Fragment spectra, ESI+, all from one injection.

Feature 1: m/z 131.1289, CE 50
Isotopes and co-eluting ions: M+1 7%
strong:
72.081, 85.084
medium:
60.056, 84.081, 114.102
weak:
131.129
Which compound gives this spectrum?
Likely Agmatine, N=C(N)NCCCCN (C5H14N4, [M+H]+). Much of the strong signal is not assigned to this ion. Retention time: 794 s.

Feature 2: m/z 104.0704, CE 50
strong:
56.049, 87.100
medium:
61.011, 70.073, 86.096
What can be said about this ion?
Likely formula C4H9NO2 ([M+H]+, ion C4H10NO2+). Much of the strong signal is not assigned to this ion. The spectrum may be mixed. Retention time: 795 s.

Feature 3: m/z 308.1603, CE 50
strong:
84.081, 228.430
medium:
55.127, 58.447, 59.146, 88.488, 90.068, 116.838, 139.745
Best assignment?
Best ion formula, uncertain: C15H22N3O4+. This scan alone may not settle the call. Much of the strong signal is not assigned to this ion. Retention time: 795 s.

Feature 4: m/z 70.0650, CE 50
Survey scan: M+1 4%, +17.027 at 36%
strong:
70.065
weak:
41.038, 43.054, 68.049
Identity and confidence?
Composition C4H8N+; not identified further. Retention time: 795 s.
Peak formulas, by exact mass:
  70.065: C4H8N+ (precursor)
  43.054: C3H7+ loss of HCN
  41.038: C3H5+ loss of CH3N

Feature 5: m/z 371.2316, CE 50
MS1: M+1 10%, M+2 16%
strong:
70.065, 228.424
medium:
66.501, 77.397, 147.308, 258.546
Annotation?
Best ion formula, uncertain: C22H31N2O3+. This scan alone may not settle the call. Much of the strong signal is not assigned to this ion. Retention time: 796 s.

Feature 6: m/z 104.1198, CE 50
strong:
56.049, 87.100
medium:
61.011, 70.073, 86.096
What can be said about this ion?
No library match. Formula: undetermined. The spectrum may be mixed. Retention time: 796 s.

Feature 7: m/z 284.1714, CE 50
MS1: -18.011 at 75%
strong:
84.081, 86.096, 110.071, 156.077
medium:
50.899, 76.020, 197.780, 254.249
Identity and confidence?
[M+H]+ of C12H21N5O3; probably lysylhistidine, NCCCCC(N)C(=O)NC(Cc1cnc[nH]1)C(=O)O or a near isomer. Likely class: Carboxylic acids and derivatives. Retention time: 796 s.
Peak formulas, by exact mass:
  156.077: C6H10N3O2+
  110.071: C5H8N3+
  86.096: C5H12N+
  84.081: C5H10N+
Chance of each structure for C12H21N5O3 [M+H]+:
  0.70 lysylhistidine, NCCCCC(N)C(=O)NC(Cc1cnc[nH]1)C(=O)O
  0.30 not listed

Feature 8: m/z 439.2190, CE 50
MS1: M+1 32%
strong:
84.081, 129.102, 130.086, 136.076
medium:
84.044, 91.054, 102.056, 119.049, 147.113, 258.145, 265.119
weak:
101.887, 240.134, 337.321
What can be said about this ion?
[M+H]+ of C20H30N4O7; probably Tyr-Glu-Lys, NCCCCC(NC(=O)C(CCC(=O)O)NC(=O)C(N)Cc1ccc(O)cc1)C(=O)O or a near isomer. Likely class: Polypeptides. Retention time: 796 s.
Peak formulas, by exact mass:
  258.145: C11H20N3O4+
  240.134: C11H18N3O3+
  147.113: C6H15N2O2+
  136.076: C8H10NO+
  130.086: C6H12NO2+
  129.102: C6H13N2O+
  119.049: C8H7O+
  102.056: C4H8NO2+
  91.054: C7H7+
  84.081: C5H10N+
  84.044: C4H6NO+
Chance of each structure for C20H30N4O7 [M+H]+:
  0.71 Tyr-Glu-Lys, NCCCCC(NC(=O)C(CCC(=O)O)NC(=O)C(N)Cc1ccc(O)cc1)C(=O)O
  0.29 not listed

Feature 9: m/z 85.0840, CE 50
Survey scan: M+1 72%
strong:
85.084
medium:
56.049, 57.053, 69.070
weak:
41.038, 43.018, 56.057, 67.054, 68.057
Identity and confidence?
Composition C5H10N+; not identified further. The selected precursor is its M+1 isotope peak. Retention time: 797 s.

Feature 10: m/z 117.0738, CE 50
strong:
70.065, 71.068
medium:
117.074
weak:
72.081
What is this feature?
Composition C5H10NO2+; not identified further. The selected precursor is its M+1 isotope peak. Retention time: 798 s.

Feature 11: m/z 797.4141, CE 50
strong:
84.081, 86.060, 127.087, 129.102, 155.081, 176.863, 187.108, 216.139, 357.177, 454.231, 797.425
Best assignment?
Best ion formula, uncertain: C32H58N10NaO12+. Another ion of the same compound would help confirm this. Retention time: 798 s.
Peak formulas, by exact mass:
  216.139: C14H18NO+
  187.108: C8H15N2O3+
  155.081: C7H11N2O2+
  129.102: C6H13N2O+
  127.087: C6H11N2O+
  86.060: C4H8NO+
  84.081: C5H10N+

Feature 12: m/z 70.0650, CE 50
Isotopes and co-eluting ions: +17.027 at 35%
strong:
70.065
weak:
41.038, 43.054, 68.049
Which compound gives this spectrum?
Composition C4H8N+; not identified further. May be an in-source fragment. Retention time: 800 s.
Peak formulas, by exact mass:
  70.065: C4H8N+ (precursor)
  43.054: C3H7+ loss of HCN
  41.038: C3H5+ loss of CH3N

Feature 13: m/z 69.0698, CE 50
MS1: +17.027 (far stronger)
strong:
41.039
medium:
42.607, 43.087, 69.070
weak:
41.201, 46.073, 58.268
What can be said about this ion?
Composition C5H9+; not identified further. This scan alone may not settle the call. Retention time: 800 s.
Peak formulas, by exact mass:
  69.070: C5H9+ (precursor)
  41.039: C3H5+ loss of C2H4

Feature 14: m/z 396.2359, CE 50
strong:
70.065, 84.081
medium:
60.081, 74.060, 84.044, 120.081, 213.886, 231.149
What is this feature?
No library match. Formula: undetermined. Fragments with one fitting formula: 120.081 C8H10N+, 84.081 C5H10N+, 84.044 C4H6NO+, 74.060 C3H8NO+, 70.065 C4H8N+, 60.081 C3H10N+. Often a marker: 84.081 (lysine or pipecolate immonium), 70.065 (proline immonium); isomers are possible. Retention time: 801 s.

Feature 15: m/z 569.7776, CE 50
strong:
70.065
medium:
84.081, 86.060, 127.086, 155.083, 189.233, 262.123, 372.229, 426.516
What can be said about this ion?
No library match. Formula: undetermined. Fragments with one fitting formula: 86.060 C4H8NO+, 84.081 C5H10N+, 70.065 C4H8N+. Often a marker: 70.065 (proline immonium); isomers are possible. Retention time: 802 s.

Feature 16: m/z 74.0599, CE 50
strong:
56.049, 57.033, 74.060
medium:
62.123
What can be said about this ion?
Likely formula C3H7NO ([M+H]+, ion C3H8NO+). Retention time: 803 s.
Peak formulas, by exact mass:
  74.060: C3H8NO+ (precursor)
  57.033: C3H5O+ loss of NH3
  56.049: C3H6N+ loss of H2O
Chance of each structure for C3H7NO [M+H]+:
  0.39 Aminoacetone, CC(=O)CN
  0.09 Propanamide, CCC(N)=O
  0.03 2-aminoprop-2-en-1-ol, C=C(N)CO
  0.49 not listed

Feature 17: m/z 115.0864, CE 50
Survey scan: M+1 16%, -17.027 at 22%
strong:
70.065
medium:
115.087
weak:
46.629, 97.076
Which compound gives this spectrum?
Composition C5H11N2O+; not identified further. Likely class: Carboxylic acids and derivatives. Retention time: 804 s.
Peak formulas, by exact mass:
  115.087: C5H11N2O+ (precursor)
  70.065: C4H8N+ loss of CH3NO
Chance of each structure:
  0.27 3-aminopiperidin-2-one, NC1CCCNC1=O as [M+H]+
  0.27 Ornithine, NCCCC(N)C(=O)O as [M+H-H2O]+
  0.07 prolinamide, NC(=O)C1CCCN1 as [M+H]+
  0.39 not listed

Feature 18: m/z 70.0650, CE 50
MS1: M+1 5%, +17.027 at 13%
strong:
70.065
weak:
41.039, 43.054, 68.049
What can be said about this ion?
Composition C4H8N+; not identified further. May be an in-source fragment. Retention time: 805 s.
Peak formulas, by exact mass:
  70.065: C4H8N+ (precursor)
  43.054: C3H7+ loss of HCN
  41.039: C3H5+ loss of CH3N

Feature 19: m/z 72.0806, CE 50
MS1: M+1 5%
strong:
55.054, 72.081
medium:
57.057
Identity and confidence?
Composition C4H10N+; not identified further. May be an in-source fragment. Retention time: 805 s.
Peak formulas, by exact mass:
  72.081: C4H10N+ (precursor)
  55.054: C4H7+ loss of NH3

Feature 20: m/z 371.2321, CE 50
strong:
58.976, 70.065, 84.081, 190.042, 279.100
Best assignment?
Best ion formula, uncertain: C22H31N2O3+. This scan alone may not settle the call. Retention time: 805 s.
Peak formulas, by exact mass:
  84.081: C5H10N+
  70.065: C4H8N+

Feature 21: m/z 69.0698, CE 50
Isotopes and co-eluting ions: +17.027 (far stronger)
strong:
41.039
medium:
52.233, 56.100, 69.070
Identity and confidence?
Composition C5H9+; not identified further. This scan alone may not settle the call. Retention time: 805 s.
Peak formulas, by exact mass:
  69.070: C5H9+ (precursor)
  41.039: C3H5+ loss of C2H4

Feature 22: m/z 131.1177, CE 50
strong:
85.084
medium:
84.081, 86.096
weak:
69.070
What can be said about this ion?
Likely formula C6H14N2O ([M+H]+, ion C6H15N2O+). Much of the strong signal is not assigned to this ion. The spectrum may be mixed. Retention time: 807 s.

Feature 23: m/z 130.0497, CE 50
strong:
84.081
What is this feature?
Best ion formula, uncertain: C5H8NO3+. Much of the strong signal is not assigned to this ion. The spectrum may be mixed. Retention time: 807 s.

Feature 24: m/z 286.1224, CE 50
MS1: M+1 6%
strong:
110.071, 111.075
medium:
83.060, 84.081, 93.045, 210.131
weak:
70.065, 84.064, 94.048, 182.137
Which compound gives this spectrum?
Likely formula C11H16N4O5 ([M+H]+, ion C11H17N4O5+). Likely class: Carboxylic acids and derivatives. The selected precursor is its M+1 isotope peak. Retention time: 808 s.

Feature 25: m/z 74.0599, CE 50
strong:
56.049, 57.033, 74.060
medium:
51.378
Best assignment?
Likely formula C3H7NO ([M+H]+, ion C3H8NO+). Retention time: 808 s.
Peak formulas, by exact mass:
  74.060: C3H8NO+ (precursor)
  57.033: C3H5O+ loss of NH3
  56.049: C3H6N+ loss of H2O
Chance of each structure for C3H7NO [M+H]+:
  0.39 Aminoacetone, CC(=O)CN
  0.09 Propanamide, CCC(N)=O
  0.03 2-aminoprop-2-en-1-ol, C=C(N)CO
  0.49 not listed

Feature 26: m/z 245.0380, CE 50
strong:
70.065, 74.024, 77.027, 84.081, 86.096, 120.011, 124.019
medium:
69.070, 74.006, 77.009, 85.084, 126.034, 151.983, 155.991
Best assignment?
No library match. Formula: undetermined. Fragments with one fitting formula: 74.024 C2H4NO2+. Retention time: 808 s.

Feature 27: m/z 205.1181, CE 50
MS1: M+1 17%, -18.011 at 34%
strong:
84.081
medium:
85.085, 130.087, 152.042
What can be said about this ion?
Likely formula C8H16N2O4 ([M+H]+, ion C8H17N2O4+). Likely class: Carboxylic acids and derivatives. Retention time: 809 s.
Peak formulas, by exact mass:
  130.087: C6H12NO2+ loss of C2H5NO2
  84.081: C5H10N+
Chance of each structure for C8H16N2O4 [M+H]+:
  0.30 CML - carboxymethyl lysine, NC(CCCCNCC(=O)O)C(=O)O
  0.70 not listed

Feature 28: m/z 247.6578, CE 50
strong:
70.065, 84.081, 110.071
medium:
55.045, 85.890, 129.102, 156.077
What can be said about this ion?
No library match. Formula: undetermined. Retention time: 809 s.

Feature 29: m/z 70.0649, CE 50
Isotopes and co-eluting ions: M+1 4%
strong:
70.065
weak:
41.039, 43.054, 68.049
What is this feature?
Composition C4H8N+; not identified further. May be an in-source fragment. Retention time: 809 s.
Peak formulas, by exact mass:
  70.065: C4H8N+ (precursor)
  43.054: C3H7+ loss of HCN
  41.039: C3H5+ loss of CH3N

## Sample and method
Organism or sample type: Escherichia coli
MS platform: Thermo Orbitrap Exploris 240
Strain: clinical isolate
Dose: 4x MIC
Time: 2 h
Material: culture supernatant
Project: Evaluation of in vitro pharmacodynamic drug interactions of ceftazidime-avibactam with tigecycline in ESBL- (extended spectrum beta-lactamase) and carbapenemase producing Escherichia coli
